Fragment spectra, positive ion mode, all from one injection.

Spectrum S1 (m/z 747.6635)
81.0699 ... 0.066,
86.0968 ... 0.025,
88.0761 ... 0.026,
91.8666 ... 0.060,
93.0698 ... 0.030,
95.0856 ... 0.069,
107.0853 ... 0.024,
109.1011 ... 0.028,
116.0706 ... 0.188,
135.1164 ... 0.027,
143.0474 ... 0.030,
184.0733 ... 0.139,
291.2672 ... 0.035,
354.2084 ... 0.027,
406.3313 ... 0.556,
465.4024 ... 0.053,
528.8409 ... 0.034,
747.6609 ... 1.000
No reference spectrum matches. No confident formula. By mass alone: 116.0706 C5H10NO2+, 109.1011 C8H13+, 95.0856 C7H11+, 93.0698 C7H9+, 81.0699 C6H9+. Eluted at 9.5 min.

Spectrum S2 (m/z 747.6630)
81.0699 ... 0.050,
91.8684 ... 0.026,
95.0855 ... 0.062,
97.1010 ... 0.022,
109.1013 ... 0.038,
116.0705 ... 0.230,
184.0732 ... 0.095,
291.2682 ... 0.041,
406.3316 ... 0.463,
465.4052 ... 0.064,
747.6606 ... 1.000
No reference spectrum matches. Formula candidates: C46H87N2O5+, score 0.09. By mass alone: 116.0705 C5H10NO2+, 109.1013 C8H13+, 95.0855 C7H11+, 81.0699 C6H9+. Eluted at 9.2 min.

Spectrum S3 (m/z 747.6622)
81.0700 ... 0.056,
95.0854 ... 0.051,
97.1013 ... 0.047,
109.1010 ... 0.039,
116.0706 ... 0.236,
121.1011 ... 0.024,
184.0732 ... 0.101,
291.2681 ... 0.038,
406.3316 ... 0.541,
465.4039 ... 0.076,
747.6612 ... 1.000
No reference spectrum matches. Formula candidates: C46H87N2O5+, score 0.28. By mass alone: 116.0706 C5H10NO2+, 109.1010 C8H13+, 97.1013 C7H13+, 95.0854 C7H11+, 81.0700 C6H9+. Eluted at 9.3 min.

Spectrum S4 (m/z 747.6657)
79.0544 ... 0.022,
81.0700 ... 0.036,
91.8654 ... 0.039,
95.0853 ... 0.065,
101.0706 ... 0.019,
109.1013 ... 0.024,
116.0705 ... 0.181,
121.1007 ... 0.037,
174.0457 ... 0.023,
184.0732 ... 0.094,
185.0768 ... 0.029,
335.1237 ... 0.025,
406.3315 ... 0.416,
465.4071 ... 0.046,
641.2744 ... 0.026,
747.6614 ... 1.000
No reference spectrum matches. No confident formula. By mass alone: 121.1007 C9H13+, 116.0705 C5H10NO2+, 109.1013 C8H13+, 95.0853 C7H11+, 81.0700 C6H9+, 79.0544 C6H7+. Eluted at 9.4 min.

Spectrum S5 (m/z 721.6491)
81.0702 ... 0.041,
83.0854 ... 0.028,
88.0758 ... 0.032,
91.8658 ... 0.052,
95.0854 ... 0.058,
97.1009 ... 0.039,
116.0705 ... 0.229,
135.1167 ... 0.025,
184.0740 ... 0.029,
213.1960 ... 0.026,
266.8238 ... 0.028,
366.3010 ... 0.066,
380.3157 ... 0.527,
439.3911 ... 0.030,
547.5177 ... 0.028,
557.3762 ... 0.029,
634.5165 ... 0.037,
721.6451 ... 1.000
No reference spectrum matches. No confident formula. By mass alone: 116.0705 C5H10NO2+, 97.1009 C7H13+, 95.0854 C7H11+, 88.0758 C4H10NO+, 83.0854 C6H11+, 81.0702 C6H9+. Eluted at 9.5 min.

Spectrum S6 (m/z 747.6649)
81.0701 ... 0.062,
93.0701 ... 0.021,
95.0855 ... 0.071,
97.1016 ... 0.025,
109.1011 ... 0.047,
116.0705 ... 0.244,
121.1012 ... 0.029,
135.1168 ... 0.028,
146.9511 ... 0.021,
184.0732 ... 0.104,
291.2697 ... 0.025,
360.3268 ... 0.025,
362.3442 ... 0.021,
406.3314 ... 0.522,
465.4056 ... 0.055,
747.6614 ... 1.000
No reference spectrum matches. No confident formula. By mass alone: 135.1168 C10H15+, 121.1012 C9H13+, 116.0705 C5H10NO2+, 109.1011 C8H13+, 95.0855 C7H11+, 81.0701 C6H9+. Eluted at 9.4 min.

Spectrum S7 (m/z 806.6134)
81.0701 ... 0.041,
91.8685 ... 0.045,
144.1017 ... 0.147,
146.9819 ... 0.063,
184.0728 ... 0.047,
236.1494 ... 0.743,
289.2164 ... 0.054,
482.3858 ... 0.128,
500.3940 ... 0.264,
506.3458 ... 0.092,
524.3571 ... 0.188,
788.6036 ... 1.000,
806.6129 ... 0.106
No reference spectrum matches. No confident formula. Precursor loses H2O to 788.6036. By mass alone: 144.1017 C7H14NO2+. Eluted at 9.2 min.

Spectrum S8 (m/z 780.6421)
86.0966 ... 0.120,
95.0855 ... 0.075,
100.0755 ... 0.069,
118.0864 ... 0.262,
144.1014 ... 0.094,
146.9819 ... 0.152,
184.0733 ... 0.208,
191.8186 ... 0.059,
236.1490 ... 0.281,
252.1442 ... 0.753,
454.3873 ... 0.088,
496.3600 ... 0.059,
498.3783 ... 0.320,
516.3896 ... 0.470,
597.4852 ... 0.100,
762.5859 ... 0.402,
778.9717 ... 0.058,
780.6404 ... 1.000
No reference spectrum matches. No confident formula. By mass alone: 118.0864 C5H12NO2+, 100.0755 C5H10NO+, 95.0855 C7H11+, 86.0966 C5H12N+. Eluted at 9.1 min.

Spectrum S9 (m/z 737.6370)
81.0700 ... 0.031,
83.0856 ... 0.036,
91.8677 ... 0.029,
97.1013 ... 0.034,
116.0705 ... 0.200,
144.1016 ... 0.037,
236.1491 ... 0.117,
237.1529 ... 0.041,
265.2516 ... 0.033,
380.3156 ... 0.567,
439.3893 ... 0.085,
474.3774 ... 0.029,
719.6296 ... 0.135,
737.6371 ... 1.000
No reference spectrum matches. Formula candidates: C42H86N2NaO6+, score 0.11. By mass alone: 144.1016 C7H14NO2+, 116.0705 C5H10NO2+, 97.1013 C7H13+, 83.0856 C6H11+, 81.0700 C6H9+. Eluted at 9.1 min.

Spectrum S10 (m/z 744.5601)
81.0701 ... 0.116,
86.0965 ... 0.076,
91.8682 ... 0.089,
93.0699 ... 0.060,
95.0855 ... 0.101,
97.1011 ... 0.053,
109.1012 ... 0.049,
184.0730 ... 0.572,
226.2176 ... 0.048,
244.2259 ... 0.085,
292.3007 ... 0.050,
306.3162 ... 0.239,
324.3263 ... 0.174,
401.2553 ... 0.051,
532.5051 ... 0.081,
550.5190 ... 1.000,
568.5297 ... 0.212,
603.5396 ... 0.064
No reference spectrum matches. No confident formula. Precursor loses C6H8O6 to 568.5297. By mass alone: 97.1011 C7H13+, 95.0855 C7H11+, 93.0699 C7H9+, 86.0965 C5H12N+, 81.0701 C6H9+. Eluted at 9.3 min.

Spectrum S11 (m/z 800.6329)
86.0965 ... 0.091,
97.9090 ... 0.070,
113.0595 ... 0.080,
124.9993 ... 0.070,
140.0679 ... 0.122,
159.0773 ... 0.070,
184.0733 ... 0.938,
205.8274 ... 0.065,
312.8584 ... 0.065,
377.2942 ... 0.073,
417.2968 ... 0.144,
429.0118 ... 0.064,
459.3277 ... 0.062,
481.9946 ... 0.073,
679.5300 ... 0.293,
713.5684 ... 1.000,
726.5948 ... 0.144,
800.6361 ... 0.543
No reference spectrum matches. No confident formula. By mass alone: 113.0595 C6H9O2+, 86.0965 C5H12N+. Eluted at 9.3 min.

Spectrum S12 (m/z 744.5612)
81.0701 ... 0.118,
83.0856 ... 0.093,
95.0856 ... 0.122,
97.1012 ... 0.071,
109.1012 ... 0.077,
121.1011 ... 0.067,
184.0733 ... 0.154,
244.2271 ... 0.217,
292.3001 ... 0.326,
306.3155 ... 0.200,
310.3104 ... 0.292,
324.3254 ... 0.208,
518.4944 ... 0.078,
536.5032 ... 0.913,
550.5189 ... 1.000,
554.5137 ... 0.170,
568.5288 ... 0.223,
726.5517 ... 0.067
C41H78NO10+; most likely C41H77NO10 as [M+H]+. No structure assigned. Class: Sphingolipids. Eluted at 9.3 min.
Assigned peaks: 81.0701: C6H9+; 83.0856: C6H11+; 95.0856: C7H11+; 97.1012: C7H13+; 109.1012: C8H13+; 121.1011: C9H13+; 184.0733: C9H12O4+•; 244.2271: C14H30NO2+; 292.3001: C20H38N+; 306.3155: C21H40N+; 310.3104: C20H40NO+; 324.3254: C21H42NO+; 518.4944: C34H64NO2+; 536.5032: C34H66NO3+; 550.5189: C35H68NO3+; 554.5137: C34H68NO4+; 568.5288: C35H70NO4+; 726.5517: C41H76NO9+ loss of H2O
Chance of each structure: CCCCCCC=CCCCCCCCCCC(O)C(COC1OC(C(=O)O)C(O)C(O)C1O)NC(=O)C(O)CCCCCCCCCCCCC as [M+H]+ (9%); CCCCCCCCCCCCCCCCC(O)C(O)C(COC1OC(C(=O)O)C(O)C(O)C1O)NC(=O)C(O)CCCCCCCCCCCCC as [M+H-H2O]+ (in silico) (9%); CCCCCCCCCCCCC(O)C(=O)NC(COC1OC(C(=O)O)C(O)C(O)C1O)C(O)CCCCCCCCCC1CC1CCCCCC as [M+H]+ (9%); not listed (73%)

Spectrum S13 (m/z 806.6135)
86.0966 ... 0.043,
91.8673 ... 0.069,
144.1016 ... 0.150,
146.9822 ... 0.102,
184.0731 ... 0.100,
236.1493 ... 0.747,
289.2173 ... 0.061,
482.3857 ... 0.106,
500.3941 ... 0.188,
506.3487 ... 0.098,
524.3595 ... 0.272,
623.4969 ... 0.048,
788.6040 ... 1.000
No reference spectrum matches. No confident formula. Precursor loses H2O to 788.6040. By mass alone: 144.1016 C7H14NO2+. Eluted at 9.3 min.

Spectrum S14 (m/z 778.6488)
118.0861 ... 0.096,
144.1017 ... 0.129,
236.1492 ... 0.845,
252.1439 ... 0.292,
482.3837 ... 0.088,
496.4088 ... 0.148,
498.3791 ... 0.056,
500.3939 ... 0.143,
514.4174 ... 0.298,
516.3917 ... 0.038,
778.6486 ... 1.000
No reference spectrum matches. No confident formula. By mass alone: 144.1017 C7H14NO2+, 118.0861 C5H12NO2+. Eluted at 9.5 min.

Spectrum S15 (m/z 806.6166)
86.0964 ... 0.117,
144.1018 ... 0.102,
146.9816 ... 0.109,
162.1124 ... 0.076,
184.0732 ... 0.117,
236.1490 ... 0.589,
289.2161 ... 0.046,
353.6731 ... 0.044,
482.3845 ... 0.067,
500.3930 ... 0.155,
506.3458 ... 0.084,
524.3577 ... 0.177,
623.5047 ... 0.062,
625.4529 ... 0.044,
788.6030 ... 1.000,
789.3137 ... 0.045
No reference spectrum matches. No confident formula. By mass alone: 162.1124 C7H16NO3+, 144.1018 C7H14NO2+, 86.0964 C5H12N+. Eluted at 9.3 min.

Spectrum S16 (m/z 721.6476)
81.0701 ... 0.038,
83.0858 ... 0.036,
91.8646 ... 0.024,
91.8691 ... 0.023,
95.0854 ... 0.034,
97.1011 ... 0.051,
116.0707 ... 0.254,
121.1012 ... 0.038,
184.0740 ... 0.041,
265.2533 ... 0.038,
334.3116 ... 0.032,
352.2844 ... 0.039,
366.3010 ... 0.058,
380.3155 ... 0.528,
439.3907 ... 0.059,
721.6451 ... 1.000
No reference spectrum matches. Formula candidates: C44H85N2O5+, score 0.10. By mass alone: 121.1012 C9H13+, 116.0707 C5H10NO2+, 97.1011 C7H13+, 95.0854 C7H11+, 83.0858 C6H11+, 81.0701 C6H9+. Eluted at 9.2 min.

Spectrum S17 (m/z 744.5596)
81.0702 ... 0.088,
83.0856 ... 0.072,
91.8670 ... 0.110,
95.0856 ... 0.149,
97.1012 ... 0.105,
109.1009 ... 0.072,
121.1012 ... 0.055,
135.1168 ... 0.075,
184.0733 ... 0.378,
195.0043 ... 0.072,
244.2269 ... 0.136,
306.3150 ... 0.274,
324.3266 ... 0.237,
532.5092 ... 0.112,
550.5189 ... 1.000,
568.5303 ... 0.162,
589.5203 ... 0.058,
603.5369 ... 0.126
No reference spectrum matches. No confident formula. By mass alone: 135.1168 C10H15+, 121.1012 C9H13+, 109.1009 C8H13+, 97.1012 C7H13+, 95.0856 C7H11+, 83.0856 C6H11+, 81.0702 C6H9+. Eluted at 9.4 min.

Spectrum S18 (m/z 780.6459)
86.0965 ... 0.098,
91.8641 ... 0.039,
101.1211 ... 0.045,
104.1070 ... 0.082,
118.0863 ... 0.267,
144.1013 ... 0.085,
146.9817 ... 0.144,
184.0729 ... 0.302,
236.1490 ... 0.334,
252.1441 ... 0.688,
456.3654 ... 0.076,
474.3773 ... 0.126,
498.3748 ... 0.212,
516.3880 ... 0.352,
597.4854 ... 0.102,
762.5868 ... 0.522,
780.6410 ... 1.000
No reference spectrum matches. No confident formula. By mass alone: 118.0863 C5H12NO2+, 104.1070 C5H14NO+, 86.0965 C5H12N+. Eluted at 9.1 min.

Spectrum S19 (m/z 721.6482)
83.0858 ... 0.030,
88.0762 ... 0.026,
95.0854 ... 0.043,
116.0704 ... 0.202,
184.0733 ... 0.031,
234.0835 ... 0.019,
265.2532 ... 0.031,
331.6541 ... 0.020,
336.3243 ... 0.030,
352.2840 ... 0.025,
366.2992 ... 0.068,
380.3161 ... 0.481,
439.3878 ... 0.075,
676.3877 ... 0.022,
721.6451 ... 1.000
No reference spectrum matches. Formula candidates: C44H85N2O5+, score 0.09. By mass alone: 116.0704 C5H10NO2+, 95.0854 C7H11+, 88.0762 C4H10NO+, 83.0858 C6H11+. Eluted at 9.4 min.

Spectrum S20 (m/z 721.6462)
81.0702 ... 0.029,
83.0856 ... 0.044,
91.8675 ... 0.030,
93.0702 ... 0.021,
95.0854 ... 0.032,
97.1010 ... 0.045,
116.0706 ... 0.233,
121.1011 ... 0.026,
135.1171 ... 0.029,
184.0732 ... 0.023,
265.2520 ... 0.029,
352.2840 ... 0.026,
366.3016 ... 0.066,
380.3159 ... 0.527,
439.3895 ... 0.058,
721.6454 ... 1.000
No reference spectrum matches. Formula candidates: C44H85N2O5+, score 0.54. If C44H85N2O5+: assigned ions: 439.3895 C26H51N2O3+, 380.3159 C23H42NO3+, 366.3016 C22H40NO3+, 352.2840 C21H38NO3+, 265.2520 C18H33O+, 135.1171 C10H15+, 121.1011 C9H13+, 116.0706 C5H10NO2+, 97.1010 C7H13+, 95.0854 C7H11+, 93.0702 C7H9+, 83.0856 C6H11+, 81.0702 C6H9+. Eluted at 9.3 min.

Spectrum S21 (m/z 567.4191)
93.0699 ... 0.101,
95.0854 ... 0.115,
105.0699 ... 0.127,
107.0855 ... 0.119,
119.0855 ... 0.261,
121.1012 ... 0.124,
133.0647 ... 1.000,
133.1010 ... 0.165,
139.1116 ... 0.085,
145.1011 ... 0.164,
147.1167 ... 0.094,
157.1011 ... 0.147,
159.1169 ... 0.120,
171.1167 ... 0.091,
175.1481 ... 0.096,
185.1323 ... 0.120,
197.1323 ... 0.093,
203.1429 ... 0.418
[M+H]+ of C40H54O2; a weak lead is 4'-hydroxyechinenone, CC(C=CC=C(C)C=CC1=C(C)C(=O)CCC1(C)C)=CC=CC=C(C)C=CC=C(C)C=CC1=C(C)C(O)CCC1(C)C or something close to it. Eluted at 9.5 min.
Assigned peaks: 93.0699: C7H9+; 95.0854: C7H11+; 105.0699: C8H9+; 107.0855: C8H11+; 119.0855: C9H11+; 121.1012: C9H13+; 133.0647: C9H9O+; 133.1010: C10H13+; 139.1116: C9H15O+; 145.1011: C11H13+; 147.1167: C11H15+; 157.1011: C12H13+; 159.1169: C12H15+; 171.1167: C13H15+; 175.1481: C13H19+; 185.1323: C14H17+; 197.1323: C15H17+; 203.1429: C14H19O+
Chance of each structure for C40H54O2 [M+H]+: 3'-Hydroxyechinenone, CC(C=CC=C(C)C=CC1=C(C)CC(O)CC1(C)C)=CC=CC=C(C)C=CC=C(C)C=CC1=C(C)C(=O)CCC1(C)C (17%); 4'-hydroxyechinenone, CC(C=CC=C(C)C=CC1=C(C)C(=O)CCC1(C)C)=CC=CC=C(C)C=CC=C(C)C=CC1=C(C)C(O)CCC1(C)C (10%); CC(C=CC=C(C)C=CC1=C(C)C(=O)CCC1(C)C)=CC=CC=C(C)C=CC=C(C)C=CC1=C(C)CCC(O)C1(C)C (4%); not listed (69%)

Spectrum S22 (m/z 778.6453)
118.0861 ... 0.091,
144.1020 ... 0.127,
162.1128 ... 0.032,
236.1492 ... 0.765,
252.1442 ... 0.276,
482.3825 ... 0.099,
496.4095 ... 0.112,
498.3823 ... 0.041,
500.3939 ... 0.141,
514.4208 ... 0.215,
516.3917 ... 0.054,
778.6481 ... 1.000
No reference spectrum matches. No confident formula. By mass alone: 144.1020 C7H14NO2+, 118.0861 C5H12NO2+. Eluted at 9.5 min.

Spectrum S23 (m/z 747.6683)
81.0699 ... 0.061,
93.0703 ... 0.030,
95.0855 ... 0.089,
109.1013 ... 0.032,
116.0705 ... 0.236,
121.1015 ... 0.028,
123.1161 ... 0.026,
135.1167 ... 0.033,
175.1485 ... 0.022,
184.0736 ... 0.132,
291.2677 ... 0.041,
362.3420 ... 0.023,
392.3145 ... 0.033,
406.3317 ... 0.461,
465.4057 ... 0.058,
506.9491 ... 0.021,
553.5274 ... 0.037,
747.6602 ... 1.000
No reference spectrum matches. No confident formula. By mass alone: 135.1167 C10H15+, 121.1015 C9H13+, 116.0705 C5H10NO2+, 109.1013 C8H13+, 95.0855 C7H11+, 93.0703 C7H9+, 81.0699 C6H9+. Eluted at 9.5 min.

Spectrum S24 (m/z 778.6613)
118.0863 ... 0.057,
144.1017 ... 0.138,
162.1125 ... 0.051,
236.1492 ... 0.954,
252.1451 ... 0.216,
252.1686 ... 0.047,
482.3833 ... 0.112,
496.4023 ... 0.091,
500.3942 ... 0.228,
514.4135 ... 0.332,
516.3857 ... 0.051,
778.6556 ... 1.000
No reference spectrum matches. No confident formula. By mass alone: 162.1125 C7H16NO3+, 144.1017 C7H14NO2+, 118.0863 C5H12NO2+. Eluted at 9.2 min.

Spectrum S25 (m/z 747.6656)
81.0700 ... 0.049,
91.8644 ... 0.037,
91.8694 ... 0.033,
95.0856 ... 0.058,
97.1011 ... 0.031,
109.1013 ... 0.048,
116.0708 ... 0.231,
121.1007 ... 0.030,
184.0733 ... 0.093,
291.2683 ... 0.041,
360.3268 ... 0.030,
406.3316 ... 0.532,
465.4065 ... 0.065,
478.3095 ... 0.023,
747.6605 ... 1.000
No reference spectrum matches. No confident formula. By mass alone: 121.1007 C9H13+, 116.0708 C5H10NO2+, 109.1013 C8H13+, 97.1011 C7H13+, 95.0856 C7H11+, 81.0700 C6H9+. Eluted at 9.3 min.

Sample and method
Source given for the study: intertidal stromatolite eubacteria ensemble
Acquired on: Q Exactive
Preparation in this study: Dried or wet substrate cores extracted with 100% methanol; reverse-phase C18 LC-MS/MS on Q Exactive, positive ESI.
Material: stromatolite substrate core
Setting: Middle of pool
Time: day 2
Extract: methanol (100%)
Method: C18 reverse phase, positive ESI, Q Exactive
Core depth: top
Title: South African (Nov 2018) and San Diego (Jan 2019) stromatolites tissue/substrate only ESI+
